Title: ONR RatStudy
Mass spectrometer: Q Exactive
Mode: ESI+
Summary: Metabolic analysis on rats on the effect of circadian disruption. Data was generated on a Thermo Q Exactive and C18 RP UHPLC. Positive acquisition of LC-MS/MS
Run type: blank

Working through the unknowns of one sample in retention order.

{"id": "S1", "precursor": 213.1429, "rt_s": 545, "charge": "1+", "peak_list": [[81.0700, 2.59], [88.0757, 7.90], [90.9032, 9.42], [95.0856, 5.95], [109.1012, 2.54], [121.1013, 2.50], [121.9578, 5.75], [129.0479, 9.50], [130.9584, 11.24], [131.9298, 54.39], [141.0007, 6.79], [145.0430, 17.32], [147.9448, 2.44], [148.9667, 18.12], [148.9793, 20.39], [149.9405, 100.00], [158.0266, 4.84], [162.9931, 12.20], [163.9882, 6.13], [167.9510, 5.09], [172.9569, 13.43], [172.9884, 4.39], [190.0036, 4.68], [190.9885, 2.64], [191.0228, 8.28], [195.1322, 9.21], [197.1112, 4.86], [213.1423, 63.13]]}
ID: No formula scored well. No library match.

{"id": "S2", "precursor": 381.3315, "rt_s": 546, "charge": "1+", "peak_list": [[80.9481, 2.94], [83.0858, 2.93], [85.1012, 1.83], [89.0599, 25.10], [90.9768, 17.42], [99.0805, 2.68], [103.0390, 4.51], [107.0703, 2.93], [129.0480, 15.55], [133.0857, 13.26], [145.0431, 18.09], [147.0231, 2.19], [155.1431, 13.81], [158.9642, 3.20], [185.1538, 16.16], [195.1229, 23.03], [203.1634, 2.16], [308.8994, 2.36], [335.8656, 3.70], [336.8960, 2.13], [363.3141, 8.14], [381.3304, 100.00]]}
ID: No formula scored well. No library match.

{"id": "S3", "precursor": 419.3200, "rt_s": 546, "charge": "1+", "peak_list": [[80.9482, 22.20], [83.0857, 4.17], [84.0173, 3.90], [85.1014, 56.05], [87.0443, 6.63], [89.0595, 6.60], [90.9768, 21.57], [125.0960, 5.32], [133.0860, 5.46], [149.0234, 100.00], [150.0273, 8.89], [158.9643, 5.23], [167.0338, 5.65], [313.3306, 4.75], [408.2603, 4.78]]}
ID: No formula scored well. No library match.

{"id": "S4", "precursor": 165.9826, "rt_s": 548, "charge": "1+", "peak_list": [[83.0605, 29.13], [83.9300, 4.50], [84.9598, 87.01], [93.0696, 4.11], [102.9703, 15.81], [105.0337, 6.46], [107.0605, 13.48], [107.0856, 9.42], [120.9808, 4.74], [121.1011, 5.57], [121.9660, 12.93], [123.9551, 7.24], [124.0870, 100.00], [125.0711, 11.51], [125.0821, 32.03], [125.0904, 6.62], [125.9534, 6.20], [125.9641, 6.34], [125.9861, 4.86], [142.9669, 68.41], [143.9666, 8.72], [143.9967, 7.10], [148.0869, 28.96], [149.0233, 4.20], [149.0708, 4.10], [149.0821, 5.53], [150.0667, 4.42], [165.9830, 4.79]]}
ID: No formula scored well. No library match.

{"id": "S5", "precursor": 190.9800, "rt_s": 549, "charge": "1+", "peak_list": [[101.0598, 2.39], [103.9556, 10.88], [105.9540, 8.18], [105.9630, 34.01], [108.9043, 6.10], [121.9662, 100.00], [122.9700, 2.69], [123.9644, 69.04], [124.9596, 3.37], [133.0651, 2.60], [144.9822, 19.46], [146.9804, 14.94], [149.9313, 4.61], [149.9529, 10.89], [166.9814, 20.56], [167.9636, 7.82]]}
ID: Likely inorganic or metal-containing ion.

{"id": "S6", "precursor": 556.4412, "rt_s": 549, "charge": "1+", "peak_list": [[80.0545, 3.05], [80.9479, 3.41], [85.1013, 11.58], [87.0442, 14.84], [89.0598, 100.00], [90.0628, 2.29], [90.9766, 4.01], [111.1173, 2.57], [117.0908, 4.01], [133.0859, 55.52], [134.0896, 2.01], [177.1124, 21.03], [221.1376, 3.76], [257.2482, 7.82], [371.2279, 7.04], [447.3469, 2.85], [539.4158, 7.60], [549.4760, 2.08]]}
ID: [M+NH4]+ of C28H58O9; a weak lead is Octaethylene glycol monododecyl ether, CCCCCCCCCCCCOCCOCCOCCOCCOCCOCCOCCOCCO or something close to it. Class: Organooxygen compounds.
Peak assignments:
  85.1013 C6H13+
  87.0442 C4H7O2+
  89.0598 C4H9O2+
  117.0908 C6H13O2+
  133.0859 C6H13O3+
  177.1124 C8H17O4+
  257.2482 C16H33O2+
  371.2279 C16H35O9+
  539.4158 C28H59O9+ (loss of NH3)
Chance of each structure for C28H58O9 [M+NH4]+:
  Octaethylene glycol monododecyl ether, CCCCCCCCCCCCOCCOCCOCCOCCOCCOCCOCCOCCO, p=35%
  something else, p=65%

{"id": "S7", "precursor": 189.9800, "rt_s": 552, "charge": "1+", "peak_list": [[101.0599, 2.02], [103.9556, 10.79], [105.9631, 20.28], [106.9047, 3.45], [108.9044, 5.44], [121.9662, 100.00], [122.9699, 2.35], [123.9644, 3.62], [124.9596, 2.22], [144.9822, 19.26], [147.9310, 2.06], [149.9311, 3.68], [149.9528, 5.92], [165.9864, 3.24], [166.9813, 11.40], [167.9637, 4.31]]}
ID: Likely inorganic or metal-containing ion.

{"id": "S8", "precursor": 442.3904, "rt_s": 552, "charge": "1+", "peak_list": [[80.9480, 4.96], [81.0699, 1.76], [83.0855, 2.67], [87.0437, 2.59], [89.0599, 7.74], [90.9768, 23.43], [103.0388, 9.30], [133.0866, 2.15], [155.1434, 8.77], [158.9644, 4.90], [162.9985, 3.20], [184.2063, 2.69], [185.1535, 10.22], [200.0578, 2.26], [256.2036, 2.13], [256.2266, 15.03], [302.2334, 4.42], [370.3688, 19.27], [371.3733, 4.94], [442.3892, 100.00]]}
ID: Best ion formula, uncertain: C26H52NO4+.
Peak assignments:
  81.0699 C6H9+
  83.0855 C6H11+
  87.0437 C4H7O2+
  103.0388 C4H7O3+
  155.1434 C10H19O+
  184.2063 C12H26N+
  185.1535 C11H21O2+
  256.2266 C15H30NO2+
  302.2334 C16H32NO4+
  370.3688 C23H48NO2+ (loss of C3H4O2)
  442.3892 C26H52NO4+ precursor

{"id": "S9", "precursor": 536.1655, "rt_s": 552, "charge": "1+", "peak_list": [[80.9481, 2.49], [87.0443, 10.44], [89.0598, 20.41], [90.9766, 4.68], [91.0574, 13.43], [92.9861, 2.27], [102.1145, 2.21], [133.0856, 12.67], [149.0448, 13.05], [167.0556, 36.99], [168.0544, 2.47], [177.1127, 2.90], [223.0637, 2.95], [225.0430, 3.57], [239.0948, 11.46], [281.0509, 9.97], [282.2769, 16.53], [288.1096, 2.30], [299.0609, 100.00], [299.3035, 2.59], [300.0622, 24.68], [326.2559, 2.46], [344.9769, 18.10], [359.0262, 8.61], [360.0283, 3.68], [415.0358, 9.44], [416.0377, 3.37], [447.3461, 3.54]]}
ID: Likely siloxane background ion.

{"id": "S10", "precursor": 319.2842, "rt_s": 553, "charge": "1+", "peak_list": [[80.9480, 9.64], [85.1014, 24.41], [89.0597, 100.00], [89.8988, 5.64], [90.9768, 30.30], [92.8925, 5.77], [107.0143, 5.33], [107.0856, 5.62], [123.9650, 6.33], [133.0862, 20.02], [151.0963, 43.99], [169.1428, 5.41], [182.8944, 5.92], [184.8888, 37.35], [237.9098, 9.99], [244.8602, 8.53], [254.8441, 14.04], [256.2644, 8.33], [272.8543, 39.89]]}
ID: [M+H]+ of C18H38O4; probably Triethylene Glycol Monododecyl Ether, CCCCCCCCCCCCOCCOCCOCCO or a near isomer. Class: Organooxygen compounds.
Peak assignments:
  85.1014 C6H13+
  107.0856 C8H11+
  151.0963 C6H15O4+
Chance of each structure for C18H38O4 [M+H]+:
  Triethylene Glycol Monododecyl Ether, CCCCCCCCCCCCOCCOCCOCCO, p=32%
  something else, p=68%

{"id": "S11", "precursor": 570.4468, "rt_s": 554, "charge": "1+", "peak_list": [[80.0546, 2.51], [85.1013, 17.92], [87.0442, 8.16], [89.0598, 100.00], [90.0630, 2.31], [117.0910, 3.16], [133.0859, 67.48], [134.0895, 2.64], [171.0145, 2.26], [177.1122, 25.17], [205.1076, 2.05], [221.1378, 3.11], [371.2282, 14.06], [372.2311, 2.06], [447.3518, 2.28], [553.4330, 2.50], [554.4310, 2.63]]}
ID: No formula scored well. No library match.

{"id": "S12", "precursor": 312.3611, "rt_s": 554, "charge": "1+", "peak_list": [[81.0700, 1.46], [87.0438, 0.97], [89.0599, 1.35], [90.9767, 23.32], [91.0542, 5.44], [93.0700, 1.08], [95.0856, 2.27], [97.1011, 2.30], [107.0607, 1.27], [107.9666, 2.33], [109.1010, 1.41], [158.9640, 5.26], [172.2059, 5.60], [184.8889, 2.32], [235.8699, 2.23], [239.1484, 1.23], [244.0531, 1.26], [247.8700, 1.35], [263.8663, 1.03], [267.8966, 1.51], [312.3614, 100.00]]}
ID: No formula scored well. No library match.

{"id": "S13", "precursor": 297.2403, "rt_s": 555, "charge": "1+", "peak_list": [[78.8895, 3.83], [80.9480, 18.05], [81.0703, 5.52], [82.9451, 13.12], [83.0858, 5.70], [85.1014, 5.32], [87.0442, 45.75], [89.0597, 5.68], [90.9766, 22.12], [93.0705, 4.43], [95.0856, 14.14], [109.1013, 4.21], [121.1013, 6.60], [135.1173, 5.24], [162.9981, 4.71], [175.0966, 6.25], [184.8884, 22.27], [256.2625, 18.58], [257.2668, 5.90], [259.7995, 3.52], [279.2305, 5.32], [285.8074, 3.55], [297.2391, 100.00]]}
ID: Losses from the precursor: H2O to 279.2305. No formula scored well. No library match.

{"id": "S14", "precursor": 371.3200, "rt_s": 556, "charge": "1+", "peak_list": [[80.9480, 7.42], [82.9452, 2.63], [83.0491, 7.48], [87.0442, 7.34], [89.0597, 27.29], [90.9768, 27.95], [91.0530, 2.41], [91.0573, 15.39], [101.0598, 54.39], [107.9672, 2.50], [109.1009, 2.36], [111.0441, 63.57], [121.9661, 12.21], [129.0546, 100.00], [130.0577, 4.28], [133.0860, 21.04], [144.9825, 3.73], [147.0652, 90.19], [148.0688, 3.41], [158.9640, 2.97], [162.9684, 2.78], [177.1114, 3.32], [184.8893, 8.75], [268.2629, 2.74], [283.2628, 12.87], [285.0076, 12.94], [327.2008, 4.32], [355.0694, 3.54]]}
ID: No formula scored well. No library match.

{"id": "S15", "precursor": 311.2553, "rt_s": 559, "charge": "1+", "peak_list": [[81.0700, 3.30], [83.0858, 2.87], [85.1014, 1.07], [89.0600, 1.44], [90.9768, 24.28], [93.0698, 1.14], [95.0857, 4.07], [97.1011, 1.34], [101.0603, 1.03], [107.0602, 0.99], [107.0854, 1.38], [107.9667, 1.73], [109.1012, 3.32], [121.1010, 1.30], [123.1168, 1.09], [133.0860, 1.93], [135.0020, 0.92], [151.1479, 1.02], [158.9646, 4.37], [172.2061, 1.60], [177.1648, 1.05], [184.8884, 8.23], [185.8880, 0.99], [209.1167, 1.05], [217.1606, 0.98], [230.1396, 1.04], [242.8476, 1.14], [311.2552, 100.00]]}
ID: No formula scored well. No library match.

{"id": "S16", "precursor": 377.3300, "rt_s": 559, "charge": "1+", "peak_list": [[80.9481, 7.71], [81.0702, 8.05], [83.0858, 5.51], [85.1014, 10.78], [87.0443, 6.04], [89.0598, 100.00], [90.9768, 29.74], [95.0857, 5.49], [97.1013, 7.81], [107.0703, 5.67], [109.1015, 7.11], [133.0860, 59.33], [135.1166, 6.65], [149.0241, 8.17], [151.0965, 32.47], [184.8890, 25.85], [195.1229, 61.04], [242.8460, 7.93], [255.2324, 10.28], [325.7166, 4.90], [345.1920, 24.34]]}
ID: No formula scored well. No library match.

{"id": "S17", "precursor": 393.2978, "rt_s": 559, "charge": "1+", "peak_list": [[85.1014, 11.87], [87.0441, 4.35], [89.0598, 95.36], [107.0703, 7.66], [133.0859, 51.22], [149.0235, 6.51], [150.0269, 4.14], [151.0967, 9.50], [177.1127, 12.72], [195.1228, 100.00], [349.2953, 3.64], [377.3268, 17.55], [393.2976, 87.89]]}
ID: Best ion formula, uncertain: C22H42NaO4+. This ion alone may not settle the call.
Peak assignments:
  85.1014 C6H13+
  87.0441 C4H7O2+
  107.0703 C4H11O3+
  151.0967 C6H15O4+
  393.2976 C22H42NaO4+ precursor

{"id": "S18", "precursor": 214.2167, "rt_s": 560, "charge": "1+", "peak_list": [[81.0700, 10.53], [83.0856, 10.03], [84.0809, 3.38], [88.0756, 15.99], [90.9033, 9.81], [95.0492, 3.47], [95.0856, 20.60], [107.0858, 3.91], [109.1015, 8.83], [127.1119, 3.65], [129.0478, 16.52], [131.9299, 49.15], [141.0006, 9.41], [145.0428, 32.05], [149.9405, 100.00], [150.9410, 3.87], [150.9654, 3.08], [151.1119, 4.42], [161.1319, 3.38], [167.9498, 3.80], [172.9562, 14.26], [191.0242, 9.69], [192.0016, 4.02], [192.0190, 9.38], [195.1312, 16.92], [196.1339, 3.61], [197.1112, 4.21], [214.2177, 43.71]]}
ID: Best ion formula, uncertain: C13H28NO+.

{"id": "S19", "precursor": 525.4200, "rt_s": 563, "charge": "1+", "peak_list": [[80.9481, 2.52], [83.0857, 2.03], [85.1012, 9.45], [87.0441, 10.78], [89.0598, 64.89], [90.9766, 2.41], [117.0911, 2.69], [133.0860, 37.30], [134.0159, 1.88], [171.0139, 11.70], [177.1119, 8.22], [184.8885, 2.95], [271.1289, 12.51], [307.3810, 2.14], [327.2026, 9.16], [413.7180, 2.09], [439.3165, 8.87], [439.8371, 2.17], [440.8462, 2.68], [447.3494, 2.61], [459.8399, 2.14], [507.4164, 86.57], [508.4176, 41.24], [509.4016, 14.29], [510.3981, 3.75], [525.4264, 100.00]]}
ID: No formula scored well. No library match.
